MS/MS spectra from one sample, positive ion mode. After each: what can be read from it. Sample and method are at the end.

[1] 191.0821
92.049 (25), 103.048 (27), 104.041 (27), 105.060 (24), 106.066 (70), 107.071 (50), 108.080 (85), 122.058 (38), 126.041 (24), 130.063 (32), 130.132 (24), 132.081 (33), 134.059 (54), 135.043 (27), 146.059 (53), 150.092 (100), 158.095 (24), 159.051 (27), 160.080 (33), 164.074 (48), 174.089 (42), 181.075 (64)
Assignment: Low-mass fragments fit 132.081 C9H10N+, 92.049 C6H6N+. Formula: undetermined. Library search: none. RT = 110 s

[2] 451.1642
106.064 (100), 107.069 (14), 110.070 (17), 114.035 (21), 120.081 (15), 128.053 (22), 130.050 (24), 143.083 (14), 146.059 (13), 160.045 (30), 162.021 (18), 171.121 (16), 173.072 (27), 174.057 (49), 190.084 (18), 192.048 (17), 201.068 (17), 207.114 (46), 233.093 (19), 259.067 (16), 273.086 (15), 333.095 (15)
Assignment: Likely formula C20H26N4O6S ([M+H]+, ion C20H27N4O6S+). Class: Peptidomimetics. This scan alone may not settle the call. (p = 0.91). RT = 118 s.
Candidates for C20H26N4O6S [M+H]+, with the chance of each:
  CC(O)C(N)C(=O)NC(C(=O)NC1C(=O)N2C1SC(C)(C)C2C(=O)O)c1ccccc1 0.48
  not listed 0.52
Annotated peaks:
  m/z 106.064 C7H8N+
  m/z 110.070 C5H8N3+
  m/z 120.081 C8H10N+
  m/z 128.053 C6H10NS+
  m/z 130.050 C5H8NO3+
  m/z 146.059 C9H8NO+
  m/z 171.121 C10H19S+
  m/z 173.072 C10H9N2O+

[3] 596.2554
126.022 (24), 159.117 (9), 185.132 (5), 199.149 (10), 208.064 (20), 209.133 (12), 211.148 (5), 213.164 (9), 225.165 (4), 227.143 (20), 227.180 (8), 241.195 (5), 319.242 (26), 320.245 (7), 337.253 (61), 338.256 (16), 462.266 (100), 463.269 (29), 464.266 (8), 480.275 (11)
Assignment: Tentatively 3-Sulfocholyltaurine, CC(CCC(=O)NCCS(=O)(=O)O)C1CCC2C3C(O)CC4CC(OS(=O)(=O)O)CCC4(C)C3CC(O)C12C or a related isomer (C26H45NO10S2, [M+H]+). (p = 0.53). RT = 125 s.
Candidates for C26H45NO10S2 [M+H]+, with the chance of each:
  3-Sulfocholyltaurine, CC(CCC(=O)NCCS(=O)(=O)O)C1CCC2C3C(O)CC4CC(OS(=O)(=O)O)CCC4(C)C3CC(O)C12C 0.40
  CC(CCC(=O)NCCS(=O)(=O)O)C1CCC2C3C(OS(=O)(=O)O)CC4CC(O)CCC4(C)C3CC(O)C12C 0.13
  CC(CCC(=O)NCCS(=O)(=O)O)C1CCC2C3C(OS(=O)(=O)O)C(O)C4CC(O)CCC4(C)C3CCC12C 0.06
  not listed 0.41
Annotated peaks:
  m/z 126.022 C2H8NO3S+
  m/z 159.117 C12H15+
  m/z 185.132 C14H17+
  m/z 199.149 C15H19+
  m/z 208.064 C7H14NO4S+
  m/z 209.133 C16H17+
  m/z 211.148 C16H19+
  m/z 213.164 C16H21+
  m/z 225.165 C17H21+
  m/z 227.143 C16H19O+
  m/z 227.180 C17H23+
  m/z 241.195 C18H25+
  m/z 319.242 C24H31+

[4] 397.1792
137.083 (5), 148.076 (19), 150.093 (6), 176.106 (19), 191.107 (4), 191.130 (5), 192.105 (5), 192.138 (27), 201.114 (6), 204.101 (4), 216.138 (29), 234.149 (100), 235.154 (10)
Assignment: Tentative composition C19H29N2O5S+. (p = 0.56). RT = 128 s.
Annotated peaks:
  m/z 148.076 C9H10NO+
  m/z 150.093 C6H16NOS+
  m/z 176.106 C11H14NO+
  m/z 191.107 C12H15O2+
  m/z 192.105 C8H18NO2S+
  m/z 192.138 C12H18NO+
  m/z 204.101 C12H14NO2+
  m/z 216.138 C14H18NO+
  m/z 234.149 C14H20NO2+

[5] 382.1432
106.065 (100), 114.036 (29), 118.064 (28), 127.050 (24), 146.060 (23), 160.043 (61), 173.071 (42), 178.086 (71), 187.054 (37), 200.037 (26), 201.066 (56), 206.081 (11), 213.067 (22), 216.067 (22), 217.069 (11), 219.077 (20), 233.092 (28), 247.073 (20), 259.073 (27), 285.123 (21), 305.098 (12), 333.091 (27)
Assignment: Likely formula C17H23N3O5S ([M+H]+, ion C17H24N3O5S+). Class: Carboxylic acids and derivatives. (p = 0.79). RT = 116 s.
Candidates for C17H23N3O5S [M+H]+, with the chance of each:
  COC(=O)C(NC(=O)C(N)c1ccccc1)C1NC(C(=O)O)C(C)(C)S1 (in silico) 0.14
  not listed 0.86
Annotated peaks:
  m/z 106.065 C7H8N+
  m/z 114.036 C5H8NS+
  m/z 118.064 C8H8N+
  m/z 127.050 C5H7N2O2+
  m/z 146.060 C9H8NO+
  m/z 160.043 C6H10NO2S+
  m/z 173.071 C10H9N2O+
  m/z 178.086 C10H12NO2+
  m/z 200.037 C8H10NO3S+
  m/z 201.066 C11H9N2O2+
  m/z 206.081 C11H12NO3+
  m/z 217.069 C13H13OS+
  m/z 219.077 C11H11N2O3+
  m/z 233.092 C12H13N2O3+
  m/z 259.073 C10H15N2O4S+
  m/z 285.123 C16H17N2O3+ loss of CH7NO2S
  m/z 305.098 C15H17N2O3S+ loss of C2H7NO2
  m/z 333.091 C16H17N2O4S+ loss of CH7NO

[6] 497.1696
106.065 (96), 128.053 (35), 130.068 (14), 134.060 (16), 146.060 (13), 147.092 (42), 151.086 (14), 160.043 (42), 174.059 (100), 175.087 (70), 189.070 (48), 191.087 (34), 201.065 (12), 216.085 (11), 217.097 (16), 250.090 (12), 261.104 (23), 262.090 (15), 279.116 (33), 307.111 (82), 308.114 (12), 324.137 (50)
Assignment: Probably not a sample metabolite as such: calcium adduct ion, CaC17H35N3O9S+. (p = 0.57). RT = 106 s

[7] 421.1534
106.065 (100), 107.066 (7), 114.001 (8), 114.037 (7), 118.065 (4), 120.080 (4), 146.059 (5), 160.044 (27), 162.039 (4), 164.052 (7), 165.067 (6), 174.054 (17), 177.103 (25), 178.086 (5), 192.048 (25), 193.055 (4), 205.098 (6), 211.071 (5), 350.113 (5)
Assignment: Tentatively CC(N)C(=O)NC(C(=O)NC1C(=O)N2C1SC(C)(C)C2C(=O)O)c1ccccc1 or a related isomer (C19H24N4O5S, [M+H]+). Class: Peptidomimetics. (p = 0.59). RT = 121 s.
Candidates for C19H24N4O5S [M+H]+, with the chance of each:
  CC(N)C(=O)NC(C(=O)NC1C(=O)N2C1SC(C)(C)C2C(=O)O)c1ccccc1 0.59
  not listed 0.41
Annotated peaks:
  m/z 106.065 C7H8N+
  m/z 114.001 C4H4NOS+
  m/z 114.037 C5H8NS+
  m/z 118.065 C8H8N+
  m/z 120.080 C8H10N+
  m/z 146.059 C9H8NO+
  m/z 162.039 C5H8NO5+
  m/z 164.052 C9H10NS+
  m/z 165.067 C8H9N2O2+
  m/z 174.054 C10H8NO2+
  m/z 177.103 C10H13N2O+
  m/z 178.086 C10H12NO2+
  m/z 192.048 C10H10NOS+
  m/z 205.098 C11H13N2O2+
  m/z 211.071 C9H11N2O4+

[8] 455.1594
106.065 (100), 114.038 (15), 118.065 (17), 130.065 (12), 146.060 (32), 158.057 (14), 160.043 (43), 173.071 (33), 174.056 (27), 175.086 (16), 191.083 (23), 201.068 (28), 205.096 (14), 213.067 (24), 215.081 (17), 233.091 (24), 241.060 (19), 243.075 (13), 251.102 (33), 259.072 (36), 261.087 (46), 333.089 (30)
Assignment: Likely formula C19H26N4O7S ([M+H]+, ion C19H27N4O7S+). (p = 0.81). RT = 105 s.
Candidates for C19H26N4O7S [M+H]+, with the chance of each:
  CC1(C)SC(C(NC(=O)C(N)c2ccccc2)C(=O)NC(CO)C(=O)O)NC1C(=O)O (in silico) 0.15
  not listed 0.85
Annotated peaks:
  m/z 106.065 C7H8N+
  m/z 114.038 C5H8NS+
  m/z 118.065 C8H8N+
  m/z 130.065 C9H8N+
  m/z 146.060 C9H8NO+
  m/z 160.043 C6H10NO2S+
  m/z 173.071 C10H9N2O+
  m/z 174.056 C10H8NO2+
  m/z 175.086 C10H11N2O+
  m/z 191.083 C10H11N2O2+
  m/z 205.096 C11H13N2O2+
  m/z 233.091 C12H13N2O3+
  m/z 251.102 C12H15N2O4+
  m/z 333.089 C16H17N2O4S+

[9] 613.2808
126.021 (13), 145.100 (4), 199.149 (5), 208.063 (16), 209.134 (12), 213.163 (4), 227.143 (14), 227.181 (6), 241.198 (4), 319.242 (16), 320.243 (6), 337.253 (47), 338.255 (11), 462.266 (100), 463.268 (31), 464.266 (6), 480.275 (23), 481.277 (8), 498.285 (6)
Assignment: Tentatively 3-Sulfocholyltaurine, CC(CCC(=O)NCCS(=O)(=O)O)C1CCC2C3C(O)CC4CC(OS(=O)(=O)O)CCC4(C)C3CC(O)C12C or a related isomer (C26H45NO10S2, [M+NH4]+). Class: Steroids and steroid derivatives. (p = 0.52). RT = 126 s.
Candidates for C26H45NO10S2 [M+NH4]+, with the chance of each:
  3-Sulfocholyltaurine, CC(CCC(=O)NCCS(=O)(=O)O)C1CCC2C3C(O)CC4CC(OS(=O)(=O)O)CCC4(C)C3CC(O)C12C 0.28
  CC(CCC(=O)NCCS(=O)(=O)O)C1CCC2C3C(OS(=O)(=O)O)CC4CC(O)CCC4(C)C3CC(O)C12C 0.14
  CC(CCC(=O)NCCS(=O)(=O)O)C1CCC2C3C(O)CC4CC(O)CCC4(C)C3CC(OS(=O)(=O)O)C12C (in silico) 0.03
  not listed 0.55
Annotated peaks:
  m/z 126.021 C2H8NO3S+
  m/z 145.100 C11H13+
  m/z 199.149 C15H19+
  m/z 208.063 C7H14NO4S+
  m/z 213.163 C16H21+
  m/z 227.143 C16H19O+
  m/z 227.181 C14H27S+
  m/z 241.198 C15H29S+

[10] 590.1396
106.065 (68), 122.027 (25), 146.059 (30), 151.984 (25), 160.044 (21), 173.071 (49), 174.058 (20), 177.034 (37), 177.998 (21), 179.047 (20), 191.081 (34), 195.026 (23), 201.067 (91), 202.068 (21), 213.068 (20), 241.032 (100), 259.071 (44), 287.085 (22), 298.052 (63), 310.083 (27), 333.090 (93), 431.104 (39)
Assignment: Likely formula C22H31N5O8S3 ([M+H]+, ion C22H32N5O8S3+). (p = 0.82). RT = 103 s.
Candidates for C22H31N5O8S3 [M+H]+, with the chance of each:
  CC1(C)SC(C(NC(=O)C(N)c2ccccc2)C(=O)NC(CSSCC(N)C(=O)O)C(=O)O)NC1C(=O)O (in silico) 0.21
  not listed 0.79
Annotated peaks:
  m/z 106.065 C7H8N+
  m/z 122.027 C3H8NO2S+
  m/z 146.059 C9H8NO+
  m/z 160.044 C6H10NO2S+
  m/z 173.071 C10H9N2O+
  m/z 174.058 C7H12NO2S+
  m/z 191.081 C10H11N2O2+

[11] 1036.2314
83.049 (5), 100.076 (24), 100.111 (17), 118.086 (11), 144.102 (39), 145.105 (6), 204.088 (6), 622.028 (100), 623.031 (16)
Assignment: Low-mass fragments fit 118.086 C5H12NO2+, 100.111 C6H14N+. Formula: undetermined. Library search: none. RT = 106 s

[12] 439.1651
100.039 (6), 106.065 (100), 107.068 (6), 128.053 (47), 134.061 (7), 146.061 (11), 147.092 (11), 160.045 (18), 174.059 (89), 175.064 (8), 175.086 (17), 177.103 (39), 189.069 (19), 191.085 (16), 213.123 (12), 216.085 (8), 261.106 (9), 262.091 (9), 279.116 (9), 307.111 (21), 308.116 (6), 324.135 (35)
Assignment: Likely formula C19H26N4O6S ([M+H]+, ion C19H27N4O6S+). This scan alone may not settle the call. (p = 0.83). RT = 109 s.
Annotated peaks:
  m/z 100.039 C4H6NO2+
  m/z 106.065 C7H8N+
  m/z 128.053 C6H10NS+
  m/z 134.061 C8H8NO+
  m/z 146.061 C9H8NO+
  m/z 147.092 C9H11N2+
  m/z 174.059 C7H12NO2S+
  m/z 175.086 C10H11N2O+
  m/z 177.103 C10H13N2O+
  m/z 213.123 C10H17N2O3+
  m/z 262.091 C14H16NO2S+
  m/z 279.116 C14H19N2O2S+
  m/z 307.111 C15H19N2O3S+

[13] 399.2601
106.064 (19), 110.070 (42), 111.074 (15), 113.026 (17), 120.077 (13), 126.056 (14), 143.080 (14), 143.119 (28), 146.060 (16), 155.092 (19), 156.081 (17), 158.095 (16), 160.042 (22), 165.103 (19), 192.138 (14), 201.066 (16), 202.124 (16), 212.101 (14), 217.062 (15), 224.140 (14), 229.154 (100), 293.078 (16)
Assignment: Likely formula C19H34N4O5 ([M+H]+, ion C19H35N4O5+). This scan alone may not settle the call. (p = 0.91). RT = 114 s.
Candidates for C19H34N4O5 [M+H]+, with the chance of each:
  CCC(C)C(NC(=O)C1CCCN1C(=O)C(NC(=O)C(C)N)C(C)C)C(=O)O 0.18
  CCC(C)C(NC(=O)C1CCCN1C(=O)C(NC(=O)CN)C(C)CC)C(=O)O (in silico) 0.03
  CCC(C)C(NC(=O)C1CCCN1C(=O)C(CC(C)C)NC(=O)CN)C(=O)O (in silico) 0.03
  not listed 0.76
Annotated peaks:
  m/z 106.064 C7H8N+
  m/z 110.070 C5H8N3+
  m/z 120.077 C3H10N3O2+
  m/z 143.080 C6H11N2O2+
  m/z 143.119 C7H15N2O+
  m/z 146.060 C9H8NO+
  m/z 155.092 C6H11N4O+
  m/z 156.081 C11H10N+
  m/z 158.095 C11H12N+
  m/z 165.103 C9H13N2O+
  m/z 192.138 C12H18NO+
  m/z 201.066 C11H9N2O2+
  m/z 202.124 C13H16NO+
  m/z 224.140 C11H18N3O2+
  m/z 229.154 C11H21N2O3+

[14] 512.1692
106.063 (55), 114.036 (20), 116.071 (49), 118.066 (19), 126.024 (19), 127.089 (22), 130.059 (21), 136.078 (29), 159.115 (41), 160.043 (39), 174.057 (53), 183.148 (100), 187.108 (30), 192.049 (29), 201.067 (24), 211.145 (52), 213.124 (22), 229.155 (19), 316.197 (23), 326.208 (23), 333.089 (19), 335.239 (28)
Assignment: Low-mass fragments fit 118.066 C8H8N+, 116.071 C5H10NO2+. Formula: undetermined. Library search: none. RT = 118 s

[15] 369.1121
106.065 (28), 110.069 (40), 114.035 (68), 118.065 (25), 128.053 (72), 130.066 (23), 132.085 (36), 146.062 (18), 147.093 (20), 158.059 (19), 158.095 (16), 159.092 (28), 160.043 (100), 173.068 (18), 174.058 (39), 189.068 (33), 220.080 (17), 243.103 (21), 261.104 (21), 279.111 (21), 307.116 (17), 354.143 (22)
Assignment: [M+H]+ of C16H20N2O6S; best candidate, uncertain: CC1(C)SC(C(NC(=O)C(O)c2ccccc2)C(=O)O)NC1C(=O)O. (p = 0.59). RT = 115 s.
Candidates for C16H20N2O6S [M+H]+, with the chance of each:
  CC1(C)SC(C(NC(=O)C(O)c2ccccc2)C(=O)O)NC1C(=O)O 0.59
  Penicilloic V Acid, CC1(C)SC(C(NC(=O)COc2ccccc2)C(=O)O)NC1C(=O)O 0.03
  not listed 0.38
Annotated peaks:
  m/z 106.065 C7H8N+
  m/z 118.065 C8H8N+
  m/z 128.053 C6H10NS+
  m/z 130.066 C9H8N+
  m/z 132.085 C6H14NS+
  m/z 146.062 C6H12NOS+
  m/z 147.093 C9H11N2+
  m/z 158.059 C10H8NO+
  m/z 158.095 C11H12N+
  m/z 159.092 C10H11N2+
  m/z 160.043 C6H10NO2S+
  m/z 174.058 C7H12NO2S+
  m/z 261.104 C14H17N2OS+
  m/z 307.116 C16H19O6+ loss of H2N2S

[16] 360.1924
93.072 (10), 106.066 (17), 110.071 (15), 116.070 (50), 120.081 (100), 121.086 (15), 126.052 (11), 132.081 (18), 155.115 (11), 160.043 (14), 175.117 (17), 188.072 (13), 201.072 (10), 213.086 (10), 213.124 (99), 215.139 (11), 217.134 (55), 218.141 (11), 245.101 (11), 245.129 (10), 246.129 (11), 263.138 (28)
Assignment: Tentatively Phe-Pro-Pro, NC(Cc1ccccc1)C(=O)N1CCCC1C(=O)N1CCCC1C(=O)O or a related isomer (C19H25N3O4, [M+H]+). (p = 0.50). RT = 115 s.
Candidates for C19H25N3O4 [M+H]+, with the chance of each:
  Phe-Pro-Pro, NC(Cc1ccccc1)C(=O)N1CCCC1C(=O)N1CCCC1C(=O)O 0.40
  Pro-Phe-Pro, O=C(NC(Cc1ccccc1)C(=O)N1CCCC1C(=O)O)C1CCCN1 0.19
  not listed 0.41
Annotated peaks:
  m/z 106.066 C7H8N+
  m/z 110.071 C5H8N3+
  m/z 116.070 C5H10NO2+
  m/z 120.081 C8H10N+
  m/z 132.081 C9H10N+
  m/z 213.086 C9H13N2O4+
  m/z 213.124 C10H17N2O3+
  m/z 215.139 C10H19N2O3+
  m/z 217.134 C13H17N2O+
  m/z 245.129 C14H17N2O2+
  m/z 246.129 C18H16N+
  m/z 263.138 C14H19N2O3+ loss of C5H7NO

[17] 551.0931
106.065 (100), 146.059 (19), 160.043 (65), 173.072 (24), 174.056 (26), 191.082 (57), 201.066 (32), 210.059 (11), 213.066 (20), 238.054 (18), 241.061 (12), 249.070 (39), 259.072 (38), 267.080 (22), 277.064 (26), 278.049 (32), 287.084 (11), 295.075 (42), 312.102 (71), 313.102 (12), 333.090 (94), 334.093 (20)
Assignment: Low-mass fragments fit 106.065 C7H8N+. Formula: undetermined. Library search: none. RT = 112 s

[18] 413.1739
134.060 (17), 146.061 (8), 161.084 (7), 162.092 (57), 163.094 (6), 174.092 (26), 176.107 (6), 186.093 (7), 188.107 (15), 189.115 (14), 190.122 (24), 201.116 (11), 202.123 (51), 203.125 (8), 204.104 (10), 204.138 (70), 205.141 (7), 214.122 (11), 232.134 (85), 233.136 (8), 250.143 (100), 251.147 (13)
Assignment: Tentative composition C19H29N2O6S+. This scan alone may not settle the call. (p = 0.78). RT = 116 s.
Annotated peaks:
  m/z 134.060 C8H8NO+
  m/z 146.061 C9H8NO+
  m/z 162.092 C10H12NO+
  m/z 174.092 C11H12NO+
  m/z 176.107 C11H14NO+
  m/z 186.093 C9H16NOS+
  m/z 188.107 C12H14NO+
  m/z 190.122 C12H16NO+
  m/z 202.123 C13H16NO+
  m/z 204.104 C9H18NO2S+
  m/z 204.138 C13H18NO+
  m/z 214.122 C14H16NO+
  m/z 232.134 C14H18NO2+
  m/z 250.143 C14H20NO3+

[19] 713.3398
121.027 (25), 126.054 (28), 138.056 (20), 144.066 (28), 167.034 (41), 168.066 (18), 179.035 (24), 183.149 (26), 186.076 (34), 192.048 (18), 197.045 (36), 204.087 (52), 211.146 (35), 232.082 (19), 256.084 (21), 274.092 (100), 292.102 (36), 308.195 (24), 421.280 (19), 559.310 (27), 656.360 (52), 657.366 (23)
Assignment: Low-mass fragments fit 138.056 C7H8NO2+. Formula: undetermined. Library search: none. RT = 107 s

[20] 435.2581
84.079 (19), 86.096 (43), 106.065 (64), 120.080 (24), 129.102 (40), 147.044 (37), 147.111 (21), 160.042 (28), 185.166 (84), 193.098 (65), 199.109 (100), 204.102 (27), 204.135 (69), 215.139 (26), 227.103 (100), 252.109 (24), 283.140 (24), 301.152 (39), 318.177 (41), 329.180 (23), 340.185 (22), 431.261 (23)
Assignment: Tentative composition C22H35N4O5+. This scan alone may not settle the call. (p = 0.65). RT = 114 s.
Annotated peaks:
  m/z 86.096 C5H12N+
  m/z 106.065 C7H8N+
  m/z 120.080 C8H10N+
  m/z 129.102 C6H13N2O+
  m/z 147.044 C9H7O2+
  m/z 147.111 C6H15N2O2+
  m/z 185.166 C10H21N2O+
  m/z 193.098 C10H13N2O2+
  m/z 199.109 C9H15N2O3+
  m/z 204.102 C12H14NO2+
  m/z 215.139 C10H19N2O3+
  m/z 227.103 C10H15N2O4+
  m/z 283.140 C12H19N4O4+
  m/z 329.180 C14H25N4O5+
  m/z 340.185 C16H26N3O5+ loss of C6H9N

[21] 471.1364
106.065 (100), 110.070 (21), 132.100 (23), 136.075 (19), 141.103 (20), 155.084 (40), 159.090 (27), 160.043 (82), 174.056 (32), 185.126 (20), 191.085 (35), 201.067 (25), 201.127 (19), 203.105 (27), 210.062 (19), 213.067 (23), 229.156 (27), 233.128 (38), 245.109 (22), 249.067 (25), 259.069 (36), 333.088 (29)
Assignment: Low-mass fragments fit 141.103 C7H13N2O+. Formula: undetermined. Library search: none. RT = 112 s

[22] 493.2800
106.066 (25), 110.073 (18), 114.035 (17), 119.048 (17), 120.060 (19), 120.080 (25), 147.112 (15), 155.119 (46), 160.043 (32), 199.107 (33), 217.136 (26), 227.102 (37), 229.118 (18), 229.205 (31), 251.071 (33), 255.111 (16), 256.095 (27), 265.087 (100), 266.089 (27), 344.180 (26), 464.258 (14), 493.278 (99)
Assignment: Likely formula C28H36N4O4 ([M+H]+, ion C28H37N4O4+). This scan alone may not settle the call. (p = 0.87). RT = 120 s.
Candidates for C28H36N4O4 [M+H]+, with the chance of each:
  O=C1C2c3cc(ccc3OC2c2ccc(O)cc2)C2CC(O)=NCCCN1CCCCNCCCN2 0.22
  O=C1CC2NCCCNCCCCN(CCCN1)C(=O)C=Cc1ccc(O)c(c1)Oc1ccc2cc1 0.12
  O=C1CC2NCCCNCCCCN(CCCN1)C(=O)C1c3c(cccc32)OC1c1ccc(O)cc1 0.12
  not listed 0.54
Annotated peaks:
  m/z 106.066 C7H8N+
  m/z 119.048 C8H7O+
  m/z 120.080 C8H10N+
  m/z 147.112 C6H15N2O2+
  m/z 155.119 C8H15N2O+
  m/z 199.107 C9H15N2O3+
  m/z 227.102 C10H15N2O4+
  m/z 229.118 C10H17N2O4+
  m/z 251.071 C16H11O3+
  m/z 265.087 C17H13O3+
  m/z 493.278 precursor

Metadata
Sample origin: Mus musculus
Mass spectrometer: impact
This injection: genotype: ApoE knockout; material: feces
Data set: ApoE-Knockout Mice Hypoxia Antibiotics
Tags: Fecal, Mouse, Hypoxia
